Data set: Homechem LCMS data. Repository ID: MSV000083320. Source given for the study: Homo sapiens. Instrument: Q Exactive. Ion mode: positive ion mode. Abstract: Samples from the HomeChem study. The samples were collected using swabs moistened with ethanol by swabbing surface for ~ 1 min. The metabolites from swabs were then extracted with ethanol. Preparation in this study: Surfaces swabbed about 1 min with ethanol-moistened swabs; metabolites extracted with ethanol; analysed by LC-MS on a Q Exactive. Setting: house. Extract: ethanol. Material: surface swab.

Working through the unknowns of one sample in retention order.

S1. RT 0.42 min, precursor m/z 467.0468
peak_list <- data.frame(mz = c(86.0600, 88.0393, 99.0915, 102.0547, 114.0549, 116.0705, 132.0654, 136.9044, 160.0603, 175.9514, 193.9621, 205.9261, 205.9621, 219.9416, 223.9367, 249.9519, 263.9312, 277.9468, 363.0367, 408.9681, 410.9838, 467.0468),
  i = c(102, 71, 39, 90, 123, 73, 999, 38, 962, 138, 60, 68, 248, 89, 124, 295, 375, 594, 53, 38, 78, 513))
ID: Fragments with one fitting formula: 160.0603 C6H10NO4+, 132.0654 C5H10NO3+, 116.0705 C5H10NO2+, 114.0549 C5H8NO2+, 102.0547 C4H8NO2+, 88.0393 C3H6NO2+, 86.0600 C4H8NO+. Formula: undetermined. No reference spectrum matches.

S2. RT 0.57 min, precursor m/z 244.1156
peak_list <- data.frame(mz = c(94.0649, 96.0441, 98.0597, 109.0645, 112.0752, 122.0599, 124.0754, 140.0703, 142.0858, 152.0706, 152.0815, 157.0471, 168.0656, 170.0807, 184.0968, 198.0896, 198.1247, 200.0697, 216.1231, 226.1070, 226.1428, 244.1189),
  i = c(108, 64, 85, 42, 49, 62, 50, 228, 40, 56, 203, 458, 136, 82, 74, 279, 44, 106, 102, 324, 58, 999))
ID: Fragments with one fitting formula: 168.0656 C8H10NO3+, 152.0815 C7H10N3O+, 142.0858 C7H12NO2+, 140.0703 C7H10NO2+, 112.0752 C6H10NO+, 94.0649 C6H8N+. Formula: undetermined. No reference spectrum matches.

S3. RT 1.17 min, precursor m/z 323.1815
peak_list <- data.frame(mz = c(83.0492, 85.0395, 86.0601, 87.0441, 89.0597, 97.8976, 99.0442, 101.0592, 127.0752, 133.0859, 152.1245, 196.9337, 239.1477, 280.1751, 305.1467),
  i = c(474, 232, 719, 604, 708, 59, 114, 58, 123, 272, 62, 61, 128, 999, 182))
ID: Precursor loses HNCO to 280.1751. Fragments with one fitting formula: 133.0859 C6H13O3+, 127.0752 C7H11O2+, 99.0442 C5H7O2+, 89.0597 C4H9O2+, 87.0441 C4H7O2+, 86.0601 C4H8NO+, 85.0395 C3H5N2O+, 83.0492 C5H7O+. Formula candidates: C13H27N2O7+ (90% of fragment height). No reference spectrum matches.

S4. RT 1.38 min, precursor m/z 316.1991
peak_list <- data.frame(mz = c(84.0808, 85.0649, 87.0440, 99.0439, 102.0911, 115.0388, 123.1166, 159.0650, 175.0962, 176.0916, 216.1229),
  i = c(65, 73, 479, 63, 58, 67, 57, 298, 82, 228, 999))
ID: Fragments with one fitting formula: 123.1166 C9H15+, 115.0388 C5H7O3+, 102.0911 C5H12NO+, 99.0439 C5H7O2+, 87.0440 C4H7O2+, 85.0649 C5H9O+, 84.0808 C5H10N+. Formula: undetermined. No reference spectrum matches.

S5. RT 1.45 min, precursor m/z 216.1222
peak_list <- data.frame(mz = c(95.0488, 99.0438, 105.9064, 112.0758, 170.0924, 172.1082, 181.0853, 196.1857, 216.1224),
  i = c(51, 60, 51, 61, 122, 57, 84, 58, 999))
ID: Ion formula probably C10H18NO4+. A better scan would help confirm this. Estimated probability 0.87.
Assigned peaks: 95.0488 C6H7O+ (C4H11NO3 lost); 99.0438 C5H7O2+ (C5H11NO2 lost); 112.0758 C6H10NO+ (C4H8O3 lost); 181.0853 C10H13O3+ (H2O + NH3 lost); 216.1224 C10H18NO4+ precursor

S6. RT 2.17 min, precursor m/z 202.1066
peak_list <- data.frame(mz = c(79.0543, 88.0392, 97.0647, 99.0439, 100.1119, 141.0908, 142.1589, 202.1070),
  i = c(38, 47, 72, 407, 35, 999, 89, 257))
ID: Ion formula probably C9H16NO4+. Estimated probability 0.83.
Assigned peaks: 88.0392 C3H6NO2+ (C6H10O2 lost); 97.0647 C6H9O+ (C3H7NO3 lost); 99.0439 C5H7O2+ (C4H9NO2 lost); 141.0908 C8H13O2+ (CH3NO2 lost); 202.1070 C9H16NO4+ precursor

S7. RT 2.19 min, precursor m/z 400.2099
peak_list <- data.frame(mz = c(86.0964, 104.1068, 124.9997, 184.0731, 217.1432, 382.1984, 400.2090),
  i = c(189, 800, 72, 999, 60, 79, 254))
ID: A weak lead: LPC 8:0;O, C16H34NO8P, [M+H]+. Estimated probability 0.62.
Assigned peaks: 86.0964 C5H12N+; 104.1068 C5H14NO+; 124.9997 C2H6O4P+; 184.0731 C5H15NO4P+; 217.1432 C11H21O4+ (C5H14NO4P lost); 382.1984 C16H33NO7P+ (H2O lost); 400.2090 C16H35NO8P+ precursor

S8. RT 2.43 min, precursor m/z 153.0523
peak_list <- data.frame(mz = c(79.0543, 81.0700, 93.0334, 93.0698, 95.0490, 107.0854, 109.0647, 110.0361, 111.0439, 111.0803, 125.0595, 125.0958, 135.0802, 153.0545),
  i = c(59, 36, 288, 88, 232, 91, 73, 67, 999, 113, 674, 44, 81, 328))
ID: Ion formula probably C6H10NaO3+. Estimated probability 0.52.
Assigned peaks: 79.0543 C6H7+ (H3NaO3 lost); 93.0334 C6H5O+ (H5NaO2 lost); 95.0490 C6H7O+ (H3NaO2 lost); 111.0439 C6H7O2+ (H3NaO lost)

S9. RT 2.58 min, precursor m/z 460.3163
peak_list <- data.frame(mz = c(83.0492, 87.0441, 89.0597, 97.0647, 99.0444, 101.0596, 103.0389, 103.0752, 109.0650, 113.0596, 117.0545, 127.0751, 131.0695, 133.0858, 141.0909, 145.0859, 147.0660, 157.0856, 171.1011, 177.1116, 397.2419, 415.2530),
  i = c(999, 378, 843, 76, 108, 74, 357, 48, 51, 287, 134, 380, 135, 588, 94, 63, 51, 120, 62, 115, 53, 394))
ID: Fragments with one fitting formula: 157.0856 C8H13O3+, 145.0859 C7H13O3+, 141.0909 C8H13O2+, 133.0858 C6H13O3+, 127.0751 C7H11O2+, 117.0545 C5H9O3+, 113.0596 C6H9O2+, 109.0650 C7H9O+, 103.0389 C4H7O3+, 101.0596 C5H9O2+, 99.0444 C5H7O2+, 97.0647 C6H9O+, 89.0597 C4H9O2+, 87.0441 C4H7O2+, 83.0492 C5H7O+. Formula: undetermined. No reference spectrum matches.

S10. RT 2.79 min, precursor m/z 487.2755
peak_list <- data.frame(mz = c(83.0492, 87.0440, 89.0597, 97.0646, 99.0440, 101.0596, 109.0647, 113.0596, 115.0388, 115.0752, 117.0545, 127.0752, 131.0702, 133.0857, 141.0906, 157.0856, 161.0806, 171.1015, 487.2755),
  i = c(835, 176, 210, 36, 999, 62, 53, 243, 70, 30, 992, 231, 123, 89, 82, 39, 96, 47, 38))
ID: Formula candidates: C21H43O12+ (100% of fragment height); C22H39N4O8+ (100% of fragment height). The first would be C21H42O12 as [M+H]+. Under C21H43O12+: assigned ions: 171.1015 C9H15O3+, 161.0806 C7H13O4+, 141.0906 C8H13O2+, 133.0857 C6H13O3+, 131.0702 C6H11O3+, 127.0752 C7H11O2+, 117.0545 C5H9O3+, 115.0388 C5H7O3+, 113.0596 C6H9O2+, 109.0647 C7H9O+, 101.0596 C5H9O2+, 99.0440 C5H7O2+, 89.0597 C4H9O2+, 87.0440 C4H7O2+, 83.0492 C5H7O+. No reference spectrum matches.

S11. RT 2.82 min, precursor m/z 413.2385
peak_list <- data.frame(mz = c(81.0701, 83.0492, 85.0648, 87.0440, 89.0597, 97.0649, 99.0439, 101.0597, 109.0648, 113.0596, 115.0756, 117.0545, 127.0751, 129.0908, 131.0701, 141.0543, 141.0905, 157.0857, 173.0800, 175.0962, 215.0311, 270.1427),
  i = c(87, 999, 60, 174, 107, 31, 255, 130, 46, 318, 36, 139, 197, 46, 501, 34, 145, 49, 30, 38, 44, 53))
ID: Formula candidates: C18H37O10+ (94% of fragment height); C19H33N4O6+ (94% of fragment height). The first would be C18H36O10 as [M+H]+. Under C18H37O10+: fragments: 157.0857 C8H13O3+, 141.0905 C8H13O2+, 131.0701 C6H11O3+, 129.0908 C7H13O2+, 127.0751 C7H11O2+, 117.0545 C5H9O3+, 113.0596 C6H9O2+, 109.0648 C7H9O+, 101.0597 C5H9O2+, 99.0439 C5H7O2+, 89.0597 C4H9O2+, 87.0440 C4H7O2+, 85.0648 C5H9O+, 83.0492 C5H7O+, 81.0701 C6H9+. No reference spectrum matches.

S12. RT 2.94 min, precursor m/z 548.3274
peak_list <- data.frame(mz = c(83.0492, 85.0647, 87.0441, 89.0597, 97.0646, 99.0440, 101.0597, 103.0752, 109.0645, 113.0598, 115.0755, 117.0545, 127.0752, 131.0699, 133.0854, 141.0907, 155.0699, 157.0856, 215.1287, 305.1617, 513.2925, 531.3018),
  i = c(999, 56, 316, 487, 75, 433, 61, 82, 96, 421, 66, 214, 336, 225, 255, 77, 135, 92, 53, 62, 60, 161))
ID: Likely formula C23H46O13 ([M+NH4]+, ion C23H50NO13+). Likely class: Carboxylic acids and derivatives. A better scan would help confirm this. Estimated probability 0.81.
Assigned peaks: 83.0492 C5H7O+; 85.0647 C5H9O+; 87.0441 C4H7O2+; 89.0597 C4H9O2+; 97.0646 C6H9O+; 99.0440 C5H7O2+; 101.0597 C5H9O2+; 103.0752 C5H11O2+; 109.0645 C7H9O+; 113.0598 C6H9O2+; 115.0755 C6H11O2+; 117.0545 C5H9O3+; 127.0752 C7H11O2+; 131.0699 C6H11O3+; 133.0854 C6H13O3+; 141.0907 C8H13O2+; 155.0699 C8H11O3+; 157.0856 C8H13O3+; 531.3018 C23H47O13+ (NH3 lost)
Possible structures for C23H46O13 [M+NH4]+ (probability): O=C(O)CCOCCOCCOCCOCCOCCOCCOCCOCCOCCOCCO, p=0.17; COC(=O)COCCOCCOCCOCCOCCOCCOCCOCCOCCOCCO, p=0.09; O=COCCOCCOCCOCCOCCOCCOCCOCCOCCOCCOCCO (in silico), p=0.09; other, p=0.65

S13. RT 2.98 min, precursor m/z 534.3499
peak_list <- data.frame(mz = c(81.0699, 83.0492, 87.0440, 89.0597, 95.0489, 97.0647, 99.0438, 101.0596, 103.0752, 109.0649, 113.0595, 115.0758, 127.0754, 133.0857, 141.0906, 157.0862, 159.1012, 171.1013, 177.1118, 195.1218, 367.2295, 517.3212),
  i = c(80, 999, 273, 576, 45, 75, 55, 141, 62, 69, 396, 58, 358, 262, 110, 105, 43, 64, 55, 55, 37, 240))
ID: [M+NH4]+ of C23H48O12, probably COCCOCCOCCOCCOCCOCCOCCOCCOCCOCCOCCO. Likely class: Organooxygen compounds. A better scan would help confirm this. Estimated probability 0.71.
Assigned peaks: 81.0699 C6H9+; 83.0492 C5H7O+; 87.0440 C4H7O2+; 89.0597 C4H9O2+; 95.0489 C6H7O+; 97.0647 C6H9O+; 99.0438 C5H7O2+; 101.0596 C5H9O2+; 103.0752 C5H11O2+; 109.0649 C7H9O+; 113.0595 C6H9O2+; 115.0758 C6H11O2+; 127.0754 C7H11O2+; 133.0857 C6H13O3+; 141.0906 C8H13O2+; 157.0862 C8H13O3+; 159.1012 C8H15O3+; 171.1013 C9H15O3+; 177.1118 C8H17O4+; 195.1218 C8H19O5+; 517.3212 C23H49O12+ (NH3 lost)
Possible structures for C23H48O12 [M+NH4]+ (probability): COCCOCCOCCOCCOCCOCCOCCOCCOCCOCCOCCO, p=0.71; other, p=0.29

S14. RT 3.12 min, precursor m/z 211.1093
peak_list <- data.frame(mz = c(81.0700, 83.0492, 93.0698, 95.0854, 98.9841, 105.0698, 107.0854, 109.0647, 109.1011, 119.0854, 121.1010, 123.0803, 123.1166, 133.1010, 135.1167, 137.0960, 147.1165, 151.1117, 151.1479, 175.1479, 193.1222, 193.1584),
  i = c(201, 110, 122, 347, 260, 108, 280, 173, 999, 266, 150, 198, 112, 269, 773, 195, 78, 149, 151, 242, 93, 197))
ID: Ion formula probably C8H20O4P+. This spectrum alone may not be enough to confirm it. Estimated probability 0.73.
Assigned peaks: 81.0700 C6H9+ (C2H11O4P lost); 83.0492 C5H7O+ (C3H13O3P lost); 93.0698 C7H9+ (CH11O4P lost); 95.0854 C7H11+ (CH9O4P lost); 98.9841 H4O4P+ (C8H16 lost); 105.0698 C8H9+ (H11O4P lost); 107.0854 C8H11+ (H9O4P lost); 109.0647 C7H9O+ (CH11O3P lost); 109.1011 C8H13+ (H7O4P lost); 123.0803 C8H11O+ (H9O3P lost)

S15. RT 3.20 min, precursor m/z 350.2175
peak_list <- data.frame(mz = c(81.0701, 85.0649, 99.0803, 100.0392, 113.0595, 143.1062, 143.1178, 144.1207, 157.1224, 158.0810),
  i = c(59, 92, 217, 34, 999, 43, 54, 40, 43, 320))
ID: Formula candidates: C16H32NO7+ (83% of fragment height). The first would be C16H28O7 as [M+NH4]+. Under C16H32NO7+: fragment formulas: 158.0810 C7H12NO3+, 157.1224 C9H17O2+, 143.1062 C8H15O2+, 113.0595 C6H9O2+, 99.0803 C6H11O+, 85.0649 C5H9O+, 81.0701 C6H9+. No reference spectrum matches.

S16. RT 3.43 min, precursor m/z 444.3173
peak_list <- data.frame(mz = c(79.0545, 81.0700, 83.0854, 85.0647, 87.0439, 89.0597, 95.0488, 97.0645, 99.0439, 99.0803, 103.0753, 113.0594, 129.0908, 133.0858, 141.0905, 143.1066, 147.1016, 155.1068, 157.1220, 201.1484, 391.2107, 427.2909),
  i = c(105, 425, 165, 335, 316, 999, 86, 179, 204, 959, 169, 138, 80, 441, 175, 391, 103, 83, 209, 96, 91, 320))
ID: Ion formula probably C20H46NO9+. Estimated probability 0.80.
Assigned peaks: 79.0545 C6H7+; 81.0700 C6H9+; 83.0854 C6H11+; 85.0647 C5H9O+; 87.0439 C4H7O2+; 89.0597 C4H9O2+; 95.0488 C6H7O+; 97.0645 C6H9O+; 99.0439 C5H7O2+; 99.0803 C6H11O+; 103.0753 C5H11O2+; 113.0594 C6H9O2+; 129.0908 C7H13O2+; 133.0858 C6H13O3+; 141.0905 C8H13O2+; 143.1066 C8H15O2+; 147.1016 C7H15O3+; 155.1068 C9H15O2+; 157.1220 C9H17O2+; 201.1484 C11H21O3+; 427.2909 C20H43O9+ (NH3 lost)

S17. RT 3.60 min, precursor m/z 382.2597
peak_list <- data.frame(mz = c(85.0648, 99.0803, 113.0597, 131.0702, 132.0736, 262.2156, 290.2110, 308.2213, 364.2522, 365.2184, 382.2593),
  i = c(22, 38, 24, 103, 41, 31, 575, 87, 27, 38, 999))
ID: Ion formula probably C21H36NO5+. Estimated probability 0.67.
Assigned peaks: 99.0803 C6H11O+; 113.0597 C6H9O2+; 131.0702 C6H11O3+; 262.2156 C17H28NO+ (C4H8O4 lost); 290.2110 C18H28NO2+ (C3H8O3 lost); 308.2213 C18H30NO3+ (C3H6O2 lost); 382.2593 C21H36NO5+ precursor
Possible structures for C21H35NO5 [M+H]+ (probability): 2,3-dihydroxypropyl 4-(11-hydroxyundecylamino)benzoate, O=C(OCC(O)CO)c1ccc(NCCCCCCCCCCCO)cc1, p=0.11; other, p=0.89

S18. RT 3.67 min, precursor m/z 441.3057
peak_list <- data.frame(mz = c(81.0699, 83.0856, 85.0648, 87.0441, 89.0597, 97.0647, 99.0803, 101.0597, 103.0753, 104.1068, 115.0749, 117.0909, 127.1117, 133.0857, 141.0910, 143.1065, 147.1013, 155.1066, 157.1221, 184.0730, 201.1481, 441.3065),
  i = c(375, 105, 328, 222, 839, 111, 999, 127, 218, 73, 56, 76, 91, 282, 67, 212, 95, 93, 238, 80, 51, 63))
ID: Ion formula probably C21H45O9+. Estimated probability 0.56.
Assigned peaks: 81.0699 C6H9+; 83.0856 C6H11+; 85.0648 C5H9O+; 87.0441 C4H7O2+; 89.0597 C4H9O2+; 97.0647 C6H9O+; 99.0803 C6H11O+; 101.0597 C5H9O2+; 103.0753 C5H11O2+; 115.0749 C6H11O2+; 117.0909 C6H13O2+; 127.1117 C8H15O+; 133.0857 C6H13O3+; 141.0910 C8H13O2+; 143.1065 C8H15O2+; 147.1013 C7H15O3+; 155.1066 C9H15O2+; 157.1221 C9H17O2+; 201.1481 C11H21O3+; 441.3065 C21H45O9+ precursor

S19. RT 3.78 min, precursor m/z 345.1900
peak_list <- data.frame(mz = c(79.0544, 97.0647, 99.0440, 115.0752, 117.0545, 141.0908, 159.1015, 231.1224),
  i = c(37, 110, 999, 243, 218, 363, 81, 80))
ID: Ion formula probably C17H29O7+. Estimated probability 0.69.
Assigned peaks: 97.0647 C6H9O+; 99.0440 C5H7O2+; 115.0752 C6H11O2+; 117.0545 C5H9O3+; 141.0908 C8H13O2+; 159.1015 C8H15O3+ (C9H14O4 lost); 231.1224 C11H19O5+ (C6H10O2 lost)
Possible structures for C17H28O7 [M+H]+ (probability): [6-oxo-6-(2-prop-2-enoyloxyethoxy)hexyl] 6-hydroxyhexanoate, C=CC(=O)OCCOC(=O)CCCCCOC(=O)CCCCCO, p=0.35; other, p=0.65

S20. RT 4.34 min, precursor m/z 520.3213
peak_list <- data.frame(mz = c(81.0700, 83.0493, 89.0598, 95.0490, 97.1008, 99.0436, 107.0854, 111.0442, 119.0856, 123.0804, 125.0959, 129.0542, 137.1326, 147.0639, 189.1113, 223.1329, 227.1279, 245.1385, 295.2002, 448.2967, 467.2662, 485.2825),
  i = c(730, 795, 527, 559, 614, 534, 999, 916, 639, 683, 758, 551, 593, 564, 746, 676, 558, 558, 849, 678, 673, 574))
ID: Ion formula probably C24H46N3O9+. This ion alone may not settle the call. Estimated probability 0.64.
Assigned peaks: 81.0700 C6H9+; 83.0493 C5H7O+; 89.0598 C4H9O2+; 95.0490 C6H7O+; 97.1008 C7H13+; 99.0436 C5H7O2+; 107.0854 C8H11+; 111.0442 C6H7O2+; 119.0856 C9H11+; 123.0804 C8H11O+; 129.0542 C6H9O3+; 137.1326 C10H17+; 189.1113 C9H17O4+; 223.1329 C13H19O3+; 227.1279 C12H19O4+; 245.1385 C12H21O5+; 295.2002 C16H27N2O3+

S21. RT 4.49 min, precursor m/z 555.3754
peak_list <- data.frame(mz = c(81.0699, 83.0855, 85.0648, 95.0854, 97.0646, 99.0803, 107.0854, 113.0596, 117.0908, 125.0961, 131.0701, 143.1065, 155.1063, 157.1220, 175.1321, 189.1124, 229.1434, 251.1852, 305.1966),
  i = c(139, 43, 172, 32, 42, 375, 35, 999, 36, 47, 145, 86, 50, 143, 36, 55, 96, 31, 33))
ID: Fragments with one fitting formula: 157.1220 C9H17O2+, 143.1065 C8H15O2+, 131.0701 C6H11O3+, 113.0596 C6H9O2+, 99.0803 C6H11O+, 85.0648 C5H9O+, 81.0699 C6H9+. Formula candidates: C28H51N4O7+ (100% of fragment height). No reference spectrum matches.

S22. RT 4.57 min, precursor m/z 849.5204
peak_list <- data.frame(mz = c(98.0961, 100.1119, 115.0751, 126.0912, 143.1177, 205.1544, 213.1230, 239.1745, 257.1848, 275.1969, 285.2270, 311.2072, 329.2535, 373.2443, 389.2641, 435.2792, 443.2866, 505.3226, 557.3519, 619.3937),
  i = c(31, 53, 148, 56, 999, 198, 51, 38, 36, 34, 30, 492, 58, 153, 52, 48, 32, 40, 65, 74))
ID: Fragments with one fitting formula: 143.1177 C7H15N2O+, 126.0912 C7H12NO+, 115.0751 C6H11O2+, 100.1119 C6H14N+. Formula: undetermined. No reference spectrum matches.
